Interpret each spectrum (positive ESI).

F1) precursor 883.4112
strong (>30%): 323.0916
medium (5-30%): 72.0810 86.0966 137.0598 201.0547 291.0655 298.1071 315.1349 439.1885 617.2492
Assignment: Low-mass fragments fit 86.0966 C5H12N+, 72.0810 C4H10N+. tR 235 s.

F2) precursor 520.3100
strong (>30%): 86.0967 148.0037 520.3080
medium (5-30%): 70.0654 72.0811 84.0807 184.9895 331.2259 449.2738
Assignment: Candidate ion formulas, none certain: C29H46NO5S+ (92% of fragment height). Low-mass fragments fit 86.0967 C5H12N+, 84.0807 C5H10N+, 72.0811 C4H10N+, 70.0654 C4H8N+. Possible markers: 86.0967 (leucine or isoleucine immonium), 84.0807 (lysine or pipecolate immonium), 70.0654 (proline immonium). tR 232 s.

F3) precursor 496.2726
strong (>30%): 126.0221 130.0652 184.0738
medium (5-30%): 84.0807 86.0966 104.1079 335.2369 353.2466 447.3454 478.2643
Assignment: Candidate ion formulas, none certain: C26H42NO6S+ (68% of fragment height). If C26H42NO6S+: assigned ions: 478.2643 C26H40NO5S+, 353.2466 C24H33O2+, 335.2369 C24H31O+, 130.0652 C9H8N+, 126.0221 C2H8NO3S+, 104.1079 C5H14NO+, 86.0966 C5H12N+, 84.0807 C5H10N+. tR 234 s.

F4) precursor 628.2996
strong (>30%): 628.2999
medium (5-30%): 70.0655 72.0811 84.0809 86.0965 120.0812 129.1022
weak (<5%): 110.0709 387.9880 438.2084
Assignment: Low-mass fragments fit 129.1022 C6H13N2O+, 120.0812 C8H10N+, 110.0709 C5H8N3+, 86.0965 C5H12N+, 84.0809 C5H10N+, 72.0811 C4H10N+, 70.0655 C4H8N+. Possible markers: 120.0812 (phenylalanine immonium), 110.0709 (histidine immonium), 86.0965 (leucine or isoleucine immonium). tR 217 s.

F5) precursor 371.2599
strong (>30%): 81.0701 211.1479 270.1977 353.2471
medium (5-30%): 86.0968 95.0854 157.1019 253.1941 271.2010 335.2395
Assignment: Neutral losses: 2 H2O to 335.2395. Low-mass fragments fit 157.1019 C12H13+, 95.0854 C7H11+, 86.0968 C5H12N+, 81.0701 C6H9+. Possible markers: 86.0968 (leucine or isoleucine immonium). tR 212 s.

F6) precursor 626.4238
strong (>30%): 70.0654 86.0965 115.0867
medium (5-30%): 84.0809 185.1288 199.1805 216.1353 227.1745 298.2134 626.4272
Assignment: Likely formula C30H55N7O7 ([M+H]+, ion C30H56N7O7+). Likely class: Carboxylic acids and derivatives. This scan alone may not settle the call. tR 230 s.
Annotated peaks: 70.0654 C4H8N+; 84.0809 C5H10N+; 86.0965 C5H12N+; 115.0867 C5H11N2O+; 185.1288 C9H17N2O2+; 199.1805 C11H23N2O+; 216.1353 C9H18N3O3+; 298.2134 C15H28N3O3+; 626.4272 C30H56N7O7+ precursor

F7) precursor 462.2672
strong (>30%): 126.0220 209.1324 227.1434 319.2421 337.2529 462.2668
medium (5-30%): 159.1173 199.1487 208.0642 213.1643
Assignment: Ion formula probably C26H40NO4S+. tR 234 s.
Annotated peaks: 126.0220 C2H8NO3S+; 159.1173 C12H15+; 199.1487 C15H19+; 208.0642 C7H14NO4S+; 209.1324 C16H17+; 213.1643 C16H21+; 227.1434 C16H19O+; 319.2421 C24H31+ (loss of C2H9NO4S); 337.2529 C24H33O+ (loss of C2H7NO3S); 462.2668 C26H40NO4S+ precursor

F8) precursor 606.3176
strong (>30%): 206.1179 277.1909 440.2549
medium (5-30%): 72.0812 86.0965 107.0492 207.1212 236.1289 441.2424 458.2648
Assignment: Candidate ion formulas, none certain: C34H44N3O7+ (100% of fragment height). Low-mass fragments fit 107.0492 C7H7O+, 86.0965 C5H12N+, 72.0812 C4H10N+. tR 217 s.

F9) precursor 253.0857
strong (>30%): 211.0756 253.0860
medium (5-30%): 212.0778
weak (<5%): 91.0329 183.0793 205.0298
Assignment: Ion formula probably C16H13O3+. tR 231 s.
Annotated peaks: 211.0756 C14H11O2+ (loss of C2H2O); 253.0860 C16H13O3+ precursor

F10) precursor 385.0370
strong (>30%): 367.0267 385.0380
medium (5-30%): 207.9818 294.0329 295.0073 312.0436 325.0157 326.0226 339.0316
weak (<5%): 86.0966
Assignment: Neutral losses: H2O to 367.0267, CH2O2 to 339.0316, C2H4O2 to 325.0157. Low-mass fragments fit 86.0966 C5H12N+. tR 231 s.

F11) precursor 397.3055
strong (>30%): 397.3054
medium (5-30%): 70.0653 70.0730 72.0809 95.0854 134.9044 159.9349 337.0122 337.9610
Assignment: Ion formula probably C22H41N2O4+. tR 243 s.

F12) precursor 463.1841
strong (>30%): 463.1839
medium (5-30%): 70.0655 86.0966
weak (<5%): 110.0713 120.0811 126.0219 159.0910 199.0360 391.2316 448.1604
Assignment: [M+Na]+ of C24H28N2O6, probably Diferuloyl putrescine, COc1cc(C=CC(=O)NCCCCNC(=O)C=Cc2ccc(O)c(OC)c2)ccc1O. tR 215 s.
Possible structures for C24H28N2O6 [M+Na]+ (probability): Diferuloyl putrescine, COc1cc(C=CC(=O)NCCCCNC(=O)C=Cc2ccc(O)c(OC)c2)ccc1O (71%); none of these (29%)
Annotated peaks: 70.0655 C4H8N+; 86.0966 C5H12N+; 120.0811 C8H10N+; 159.0910 C10H11N2+; 448.1604 C23H25N2NaO6+•; 463.1839 C24H28N2NaO6+ precursor

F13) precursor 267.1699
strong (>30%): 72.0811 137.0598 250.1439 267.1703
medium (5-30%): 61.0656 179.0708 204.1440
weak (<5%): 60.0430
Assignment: [M+H]+ of C14H22N2O3; a weak lead is COc1cc(CCC(=O)NCCCCN)ccc1O or something close to it. Likely class: Phenols. tR 235 s.
Possible structures for C14H22N2O3 [M+H]+ (probability): COc1cc(CCC(=O)NCCCCN)ccc1O (45%); none of these (55%)
Annotated peaks: 61.0656 C3H9O+; 72.0811 C4H10N+ (loss of C10H13NO3); 137.0598 C8H9O2+ (loss of C6H14N2O); 179.0708 C10H11O3+ (loss of C4H12N2); 250.1439 C14H20NO3+ (loss of NH3); 267.1703 C14H23N2O3+ precursor

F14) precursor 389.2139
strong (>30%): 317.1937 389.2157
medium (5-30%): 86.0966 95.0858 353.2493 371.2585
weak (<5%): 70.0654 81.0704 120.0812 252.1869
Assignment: [M+Na]+ of C17H34O8; best candidate, uncertain: CCCCOCCOCCOCCOCCOCCOCCC(=O)O. tR 215 s.
Possible structures for C17H34O8 [M+Na]+ (probability): CCCCOCCOCCOCCOCCOCCOCCC(=O)O (67%); none of these (33%)
Annotated peaks: 81.0704 C6H9+; 95.0858 C7H11+; 317.1937 C14H30NaO6+ (loss of C3H4O2); 389.2157 C17H34NaO8+ precursor

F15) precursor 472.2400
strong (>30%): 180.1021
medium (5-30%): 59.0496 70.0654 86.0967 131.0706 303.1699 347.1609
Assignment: Ion formula probably C20H34N5O8+. The call may need more than this one scan. tR 223 s.
Annotated peaks: 59.0496 C3H7O+; 70.0654 C4H8N+; 86.0967 C5H12N+; 131.0706 C6H11O3+; 180.1021 C10H14NO2+; 303.1699 C17H23N2O3+ (loss of C3H11N3O5); 347.1609 C18H23N2O5+ (loss of C2H11N3O3)

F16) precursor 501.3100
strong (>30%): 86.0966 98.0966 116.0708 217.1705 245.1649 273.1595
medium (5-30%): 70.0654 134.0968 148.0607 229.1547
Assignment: Candidate ion formulas, none certain: C32H41N2O3+ (81% of fragment height). Low-mass fragments fit 148.0607 C5H10NO4+, 134.0968 C9H12N+, 116.0708 C5H10NO2+, 98.0966 C6H12N+, 86.0966 C5H12N+, 70.0654 C4H8N+. Possible markers: 86.0966 (leucine or isoleucine immonium), 70.0654 (proline immonium). tR 238 s.

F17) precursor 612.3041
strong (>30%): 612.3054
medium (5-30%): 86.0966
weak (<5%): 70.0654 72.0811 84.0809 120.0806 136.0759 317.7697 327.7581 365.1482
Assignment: Low-mass fragments fit 136.0759 C8H10NO+, 120.0806 C8H10N+, 86.0966 C5H12N+, 84.0809 C5H10N+, 72.0811 C4H10N+, 70.0654 C4H8N+. Possible markers: 120.0806 (phenylalanine immonium), 86.0966 (leucine or isoleucine immonium), 84.0809 (lysine or pipecolate immonium). tR 227 s.

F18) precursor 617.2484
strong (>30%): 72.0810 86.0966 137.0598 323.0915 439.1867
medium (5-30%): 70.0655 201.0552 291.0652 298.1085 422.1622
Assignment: Candidate ion formulas, none certain: C34H37N2O9+ (91% of fragment height). Low-mass fragments fit 86.0966 C5H12N+, 72.0810 C4H10N+, 70.0655 C4H8N+. Possible markers: 70.0655 (proline immonium). tR 235 s.

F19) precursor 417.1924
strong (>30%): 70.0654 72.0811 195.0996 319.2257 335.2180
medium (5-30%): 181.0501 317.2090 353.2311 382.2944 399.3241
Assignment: Low-mass fragments fit 72.0811 C4H10N+, 70.0654 C4H8N+. Possible markers: 70.0654 (proline immonium). tR 228 s.

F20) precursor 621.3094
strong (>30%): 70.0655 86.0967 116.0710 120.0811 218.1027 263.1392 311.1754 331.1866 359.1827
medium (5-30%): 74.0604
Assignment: Ion formula probably C30H45N4O10+. tR 209 s.
Annotated peaks: 70.0655 C4H8N+; 74.0604 C3H8NO+; 86.0967 C5H12N+; 116.0710 C5H10NO2+; 120.0811 C8H10N+; 218.1027 C9H16NO5+; 263.1392 C14H19N2O3+; 311.1754 C19H23N2O2+; 331.1866 C15H27N2O6+; 359.1827 C16H27N2O7+

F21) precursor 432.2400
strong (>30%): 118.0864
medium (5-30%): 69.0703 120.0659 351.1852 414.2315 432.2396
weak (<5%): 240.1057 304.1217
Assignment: Ion formula probably C21H38NO6S+. This scan alone may not settle the call. tR 238 s.
Annotated peaks: 69.0703 C5H9+; 118.0864 C5H12NO2+; 120.0659 C4H10NO3+; 240.1057 C12H18NO2S+ (loss of C9H20O4); 304.1217 C13H22NO5S+ (loss of C8H16O); 351.1852 C16H31O6S+ (loss of C5H7N); 414.2315 C21H36NO5S+ (loss of H2O); 432.2396 C21H38NO6S+ precursor

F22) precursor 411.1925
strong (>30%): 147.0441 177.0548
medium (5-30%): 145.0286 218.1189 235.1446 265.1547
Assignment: [M+H]+ of C23H26N2O5, probably COc1cc(C=CC(=O)NCCCCNC(=O)C=Cc2ccc(O)cc2)ccc1O. Likely class: Cinnamic acids and derivatives. tR 219 s.
Possible structures for C23H26N2O5 [M+H]+ (probability): COc1cc(C=CC(=O)NCCCCNC(=O)C=Cc2ccc(O)cc2)ccc1O (72%); Coumaroyl feruloylputrescine, COc1cc(C=CC(=O)N(CCCCN)C(=O)C=Cc2ccc(O)cc2)ccc1O (4%); none of these (24%)
Annotated peaks: 145.0286 C9H5O2+; 147.0441 C9H7O2+ coumaroyl acylium; 177.0548 C10H9O3+ feruloyl acylium; 235.1446 C13H19N2O2+ from *NCCCCNC(=O)C=Cc1ccc(O)cc1; 265.1547 C14H21N2O3+ (loss of C9H6O2)

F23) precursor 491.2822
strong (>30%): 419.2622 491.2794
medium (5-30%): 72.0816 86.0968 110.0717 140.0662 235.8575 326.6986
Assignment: Low-mass fragments fit 86.0968 C5H12N+. tR 241 s.

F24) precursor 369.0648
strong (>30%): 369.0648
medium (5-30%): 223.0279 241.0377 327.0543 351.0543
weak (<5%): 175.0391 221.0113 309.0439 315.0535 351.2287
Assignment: Candidate ion formulas, none certain: C16H17O8S+ (72% of fragment height). Neutral losses: H2O to 351.0543, C2H2O to 327.0543, C2H4O2 to 309.0439. tR 230 s.

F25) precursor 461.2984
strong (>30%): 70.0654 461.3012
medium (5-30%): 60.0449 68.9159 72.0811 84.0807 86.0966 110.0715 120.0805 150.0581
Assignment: Low-mass fragments fit 120.0805 C8H10N+, 110.0715 C5H8N3+, 86.0966 C5H12N+, 84.0807 C5H10N+, 72.0811 C4H10N+, 70.0654 C4H8N+, 60.0449 C2H6NO+. Possible markers: 120.0805 (phenylalanine immonium), 110.0715 (histidine immonium), 86.0966 (leucine or isoleucine immonium). tR 215 s.

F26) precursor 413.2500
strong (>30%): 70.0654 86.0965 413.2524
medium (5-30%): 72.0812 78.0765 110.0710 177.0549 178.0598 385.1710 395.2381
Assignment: Low-mass fragments fit 110.0710 C5H8N3+, 86.0965 C5H12N+, 72.0812 C4H10N+, 70.0654 C4H8N+. Possible markers: 110.0710 (histidine immonium), 86.0965 (leucine or isoleucine immonium), 70.0654 (proline immonium). tR 218 s.

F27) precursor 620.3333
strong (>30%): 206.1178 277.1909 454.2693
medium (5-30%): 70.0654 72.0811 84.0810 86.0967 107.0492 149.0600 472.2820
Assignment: Ion formula probably C35H46N3O7+. This scan alone may not settle the call. tR 231 s.
Annotated peaks: 70.0654 C4H8N+; 72.0811 C4H10N+; 84.0810 C5H10N+; 86.0967 C5H12N+; 107.0492 C7H7O+; 149.0600 C9H9O2+; 206.1178 C12H16NO2+; 277.1909 C16H25N2O2+; 454.2693 C26H36N3O4+ (loss of C9H10O3); 472.2820 C26H38N3O5+ (loss of C9H8O2)

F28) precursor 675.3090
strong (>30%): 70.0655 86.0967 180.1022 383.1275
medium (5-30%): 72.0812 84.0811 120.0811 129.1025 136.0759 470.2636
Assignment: Low-mass fragments fit 136.0759 C8H10NO+, 129.1025 C6H13N2O+, 120.0811 C8H10N+, 86.0967 C5H12N+, 84.0811 C5H10N+, 72.0812 C4H10N+, 70.0655 C4H8N+. Possible markers: 86.0967 (leucine or isoleucine immonium), 84.0811 (lysine or pipecolate immonium), 70.0655 (proline immonium). tR 240 s.

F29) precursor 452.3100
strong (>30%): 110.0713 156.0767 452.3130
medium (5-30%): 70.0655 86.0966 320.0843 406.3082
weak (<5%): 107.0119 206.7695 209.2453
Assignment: Ion formula probably C24H42N3O5+. tR 236 s.
Possible structures for C24H41N3O5 [M+H]+ (probability): O=C(O)CCCCCCCCCCCCCCCCC(=O)NC(Cc1cnc[nH]1)C(=O)O (in silico) (21%); none of these (79%)
Annotated peaks: 70.0655 C4H8N+; 86.0966 C5H12N+; 110.0713 C5H8N3+; 156.0767 C6H10N3O2+; 406.3082 C23H40N3O3+ (loss of CH2O2); 452.3130 C24H42N3O5+ precursor

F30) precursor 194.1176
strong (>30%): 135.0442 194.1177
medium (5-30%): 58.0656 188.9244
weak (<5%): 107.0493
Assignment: [M]+ of C11H16NO2; best candidate, uncertain: (4-carboxyphenyl)methyl-trimethylazanium, C[N+](C)(C)Cc1ccc(C(=O)O)cc1. tR 217 s.
Possible structures for C11H16NO2 [M]+ (probability): (4-carboxyphenyl)methyl-trimethylazanium, C[N+](C)(C)Cc1ccc(C(=O)O)cc1 (57%); (3-carboxyphenyl)methyl-trimethylazanium, C[N+](C)(C)Cc1cccc(C(=O)O)c1 (6%); none of these (37%)
Annotated peaks: 58.0656 C3H8N+ (loss of C8H8O2); 107.0493 C7H7O+ (loss of C4H9NO); 135.0442 C8H7O2+ (loss of C3H9N); 194.1177 C11H16NO2+ precursor

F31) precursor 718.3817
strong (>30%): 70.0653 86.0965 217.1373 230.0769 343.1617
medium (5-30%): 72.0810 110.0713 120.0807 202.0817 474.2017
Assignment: Low-mass fragments fit 120.0807 C8H10N+, 110.0713 C5H8N3+, 86.0965 C5H12N+, 72.0810 C4H10N+, 70.0653 C4H8N+. Possible markers: 70.0653 (proline immonium). tR 214 s.

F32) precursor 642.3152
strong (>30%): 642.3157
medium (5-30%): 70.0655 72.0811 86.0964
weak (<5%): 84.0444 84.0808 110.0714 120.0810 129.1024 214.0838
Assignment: Candidate ion formulas, none certain: C35H45N3NaO7+ (72% of fragment height). Low-mass fragments fit 129.1024 C6H13N2O+, 120.0810 C8H10N+, 110.0714 C5H8N3+, 86.0964 C5H12N+, 84.0808 C5H10N+, 84.0444 C4H6NO+, 72.0811 C4H10N+, 70.0655 C4H8N+. Possible markers: 120.0810 (phenylalanine immonium), 110.0714 (histidine immonium), 86.0964 (leucine or isoleucine immonium). tR 230 s.

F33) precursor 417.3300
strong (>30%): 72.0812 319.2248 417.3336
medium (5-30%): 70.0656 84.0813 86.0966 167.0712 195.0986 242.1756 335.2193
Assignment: Ion formula probably C22H45N2O5+. This scan alone may not settle the call. tR 226 s.
Annotated peaks: 70.0656 C4H8N+; 72.0812 C4H10N+; 84.0813 C5H10N+; 86.0966 C5H12N+; 167.0712 C9H11O3+; 195.0986 C6H15N2O5+; 242.1756 C13H24NO3+ (loss of C9H21NO2); 417.3336 C22H45N2O5+ precursor

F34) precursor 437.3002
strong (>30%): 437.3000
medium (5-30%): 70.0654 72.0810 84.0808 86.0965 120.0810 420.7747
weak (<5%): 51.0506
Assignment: Ion formula probably C22H42N2NaO5+. This ion alone may not settle the call. tR 219 s.
Annotated peaks: 70.0654 C4H8N+; 72.0810 C4H10N+; 84.0808 C5H10N+; 86.0965 C5H12N+; 120.0810 C8H10N+; 437.3000 C22H42N2NaO5+ precursor

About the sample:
Organism or sample type: Mus musculus
Mass spectrometer: Q Exactive
Method: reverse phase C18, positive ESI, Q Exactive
Extract: methanol-water (1:1)
Project: ABX 3D Mouse Plates 1-16
